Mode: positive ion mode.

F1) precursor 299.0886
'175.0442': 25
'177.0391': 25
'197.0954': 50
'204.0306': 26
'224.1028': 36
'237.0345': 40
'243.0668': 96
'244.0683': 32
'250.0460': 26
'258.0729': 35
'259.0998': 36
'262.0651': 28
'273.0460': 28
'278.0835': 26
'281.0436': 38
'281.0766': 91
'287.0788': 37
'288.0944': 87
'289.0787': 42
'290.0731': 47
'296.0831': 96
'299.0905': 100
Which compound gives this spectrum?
Best ion formula, uncertain: C15H16NaO5+. This scan alone may not settle the call. Some main peaks are unassigned, so the spectrum may be mixed. Eluted at 346 s.

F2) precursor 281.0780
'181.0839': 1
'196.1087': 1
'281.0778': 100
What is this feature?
Best ion formula, uncertain: C15H14NaO4+. This scan alone may not settle the call. Eluted at 348 s.

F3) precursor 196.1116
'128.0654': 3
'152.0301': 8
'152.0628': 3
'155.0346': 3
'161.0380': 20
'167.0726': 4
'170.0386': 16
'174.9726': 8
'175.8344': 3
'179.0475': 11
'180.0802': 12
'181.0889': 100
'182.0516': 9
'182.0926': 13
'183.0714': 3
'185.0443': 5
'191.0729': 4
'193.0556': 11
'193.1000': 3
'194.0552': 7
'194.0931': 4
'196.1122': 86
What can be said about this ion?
Best ion formula, uncertain: C14H14N+. Estimated probability 0.69. Eluted at 352 s.
Peak formulas, by exact mass: m/z 180.0802 C13H10N+ (loss of CH4); m/z 196.1122 precursor

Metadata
Organism or sample type: Citrus sinensis
Instrument: maXis 4G
Preparation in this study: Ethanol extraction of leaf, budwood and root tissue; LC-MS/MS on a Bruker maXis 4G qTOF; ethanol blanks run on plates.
Setting: orchard grove
Extract: ethanol
Health: Survivor
Material: Roots
Genotype: rootstock Swingle
Strain: Hamlin scion
Disease rating: 1
Study: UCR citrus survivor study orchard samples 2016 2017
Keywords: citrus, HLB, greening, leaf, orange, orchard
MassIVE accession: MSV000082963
